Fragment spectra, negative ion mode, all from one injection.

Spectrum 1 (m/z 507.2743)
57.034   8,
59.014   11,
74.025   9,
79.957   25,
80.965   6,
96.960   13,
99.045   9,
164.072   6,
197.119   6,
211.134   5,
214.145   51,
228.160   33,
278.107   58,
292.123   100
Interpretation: By mass alone: 99.045 C5H7O2-, 74.025 C2H4NO2-, 59.014 C2H3O2-, 57.034 C3H5O-. Formula candidates: C23H43N2O8S- (score 0.22, explains 98%). Collision energy 27.5.

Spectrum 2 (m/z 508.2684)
78.959   15 O3P-,
113.097   3 C7H13O-,
129.092   4 C7H13O2-,
140.012   9 C2H7NO4P-,
169.124   5 C10H17O2-,
181.124   5 C11H17O2-,
196.038   15 C5H11NO5P-,
197.119   13 C11H17O3-,
199.134   8 C11H19O3-,
211.134   16 C12H19O3-,
214.049   4 C5H13NO6P-,
293.212   11 C18H29O3-,
311.223   19 C18H31O4-,
508.268   100 C23H43NO9P- precursor
Interpretation: A weak lead: LPE 18:2;O2, C23H44NO9P, [M-H]-. Collision energy 27.5.

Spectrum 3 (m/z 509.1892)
57.035   32 C3H5O-,
59.014   26 C2H3O2-,
99.045   21 C5H7O2-,
101.025   9 C4H5O3-,
145.077   41 C9H9N2-,
161.045   15 C6H9O5-,
188.083   66 C10H10N3O-,
214.099   55 C12H12N3O-,
256.109   33 C14H14N3O2-,
304.132   21 C15H18N3O4-,
322.141   100 C15H20N3O5-,
365.147   30,
466.184   20 C21H28N3O9-,
509.190   12 C22H29N4O10- precursor
Interpretation: Likely formula C22H30N4O10 ([M-H]-, ion C22H29N4O10-). Collision energy 27.5.

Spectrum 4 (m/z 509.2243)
59.014   48 C2H3O2-,
71.014   19 C3H3O2-,
73.029   10 C3H5O2-,
85.029   8 C4H5O2-,
89.024   5 C3H5O3-,
99.009   6 C4H3O3-,
101.024   26 C4H5O3-,
113.025   14 C5H5O3-,
161.045   12 C6H9O5-,
291.182   16 C14H27O6-,
423.222   8,
465.234   100 C21H37O11-
Interpretation: Likely formula C22H38O13 ([M-H]-, ion C22H37O13-). Collision energy 27.5.

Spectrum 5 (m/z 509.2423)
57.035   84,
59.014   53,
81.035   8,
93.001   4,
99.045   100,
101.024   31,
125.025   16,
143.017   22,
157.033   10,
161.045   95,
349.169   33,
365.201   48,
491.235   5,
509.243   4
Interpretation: By mass alone: 125.025 C6H5O3-, 101.024 C4H5O3-, 99.045 C5H7O2-, 81.035 C5H5O-, 59.014 C2H3O2-, 57.035 C3H5O-. Formula candidates: C23H41O10S- (score 0.35, explains 96%). Collision energy 27.5.

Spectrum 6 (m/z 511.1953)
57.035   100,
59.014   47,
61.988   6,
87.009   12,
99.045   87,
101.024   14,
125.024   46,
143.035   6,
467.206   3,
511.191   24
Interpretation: By mass alone: 143.035 C6H7O4-, 125.024 C6H5O3-, 101.024 C4H5O3-, 99.045 C5H7O2-, 87.009 C3H3O3-, 59.014 C2H3O2-, 57.035 C3H5O-. Collision energy 27.5.

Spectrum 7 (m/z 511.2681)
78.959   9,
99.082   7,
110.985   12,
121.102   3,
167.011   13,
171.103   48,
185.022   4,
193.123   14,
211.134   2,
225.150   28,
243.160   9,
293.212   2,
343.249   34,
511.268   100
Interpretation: Formula candidates: C23H44O10P- (score 0.73, explains 92%). The first would be C23H45O10P as [M-H]-. Under C23H44O10P-: fragment formulas: 343.249 C19H35O5-, 293.212 C18H29O3-, 243.160 C13H23O4-, 225.150 C13H21O3-, 211.134 C12H19O3-, 193.123 C12H17O2-, 185.022 C4H10O6P-, 171.103 C9H15O3-, 167.011 C4H8O5P-, 121.102 C9H13-, 110.985 CH4O4P-, 99.082 C6H11O-, 78.959 O3P-. Collision energy 27.5.

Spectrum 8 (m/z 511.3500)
59.014   32 C2H3O2-,
112.077   6 C6H10NO-,
129.103   4,
130.088   9 C6H12NO2-,
207.150   6 C12H19N2O-,
224.177   4,
225.161   17 C12H21N2O2-,
243.114   4,
337.262   5 C18H33N4O2-,
433.319   14 C24H41N4O3-,
451.329   100 C24H43N4O4-,
511.350   6 C26H47N4O6- precursor
Interpretation: Tentative composition C26H47N4O6-. Likely class: Lactams. Collision energy 27.5.

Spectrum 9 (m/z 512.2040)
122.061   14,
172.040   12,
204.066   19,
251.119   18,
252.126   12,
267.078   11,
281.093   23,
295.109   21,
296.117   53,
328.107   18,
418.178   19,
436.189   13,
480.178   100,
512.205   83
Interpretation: Neutral losses: CH4O to 480.178. By mass alone: 122.061 C7H8NO-. Formula candidates: C26H30N3O8- (score 0.27, explains 96%). Collision energy 27.5.

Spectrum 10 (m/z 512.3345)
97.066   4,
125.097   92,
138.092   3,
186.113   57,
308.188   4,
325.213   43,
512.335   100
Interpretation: By mass alone: 125.097 C8H13O-. Formula candidates: C26H46N3O7- (score 0.20, explains 87%). Collision energy 27.5.

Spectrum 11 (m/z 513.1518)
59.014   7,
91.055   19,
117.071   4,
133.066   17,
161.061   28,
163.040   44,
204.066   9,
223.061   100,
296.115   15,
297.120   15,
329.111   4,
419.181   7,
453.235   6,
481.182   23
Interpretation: By mass alone: 91.055 C7H7-, 59.014 C2H3O2-. Collision energy 27.5.

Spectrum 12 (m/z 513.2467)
74.025   9 C2H4NO2-,
113.036   3 C4H5N2O2-,
130.087   5 C6H12NO2-,
131.083   19 C5H11N2O2-,
156.078   10 C6H10N3O2-,
166.087   4 C9H12NO2-,
173.104   14 C6H13N4O2-,
203.083   43 C11H11N2O2-,
223.145   4 C12H19N2O2-,
267.136   13 C13H19N2O4-,
287.091   4 C12H11N6O3-,
309.157   4 C14H21N4O4-,
357.145   4 C19H21N2O5-,
513.247   100 C25H33N6O6- precursor
Interpretation: Tentative composition C25H33N6O6-. Collision energy 27.5.

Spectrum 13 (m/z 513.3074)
59.014   100 C2H3O2-,
193.072   5 C7H13O6-,
277.217   10 C18H29O2-
Interpretation: Likely formula C27H46O9 ([M-H]-, ion C27H45O9-). Collision energy 27.5.

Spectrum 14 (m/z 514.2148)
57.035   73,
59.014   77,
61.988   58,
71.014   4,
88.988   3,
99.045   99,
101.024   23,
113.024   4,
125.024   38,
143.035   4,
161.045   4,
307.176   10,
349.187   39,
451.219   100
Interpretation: Formula candidates: C20H36NO14- (score 0.78, explains 93%). Under C20H36NO14-: fragment formulas: 349.187 C16H29O8-, 307.176 C14H27O7-, 125.024 C6H5O3-, 113.024 C5H5O3-, 101.024 C4H5O3-, 99.045 C5H7O2-, 59.014 C2H3O2-, 57.035 C3H5O-. Collision energy 27.5.

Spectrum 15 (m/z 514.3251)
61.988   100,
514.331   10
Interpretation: No annotation. Collision energy 27.5.

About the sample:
Source given for the study: Astragalus membranaceus
Instrument: Q Exactive
Title: Reference metabolome of Astragalus membranaceus, several tissues, redundant spectra removed
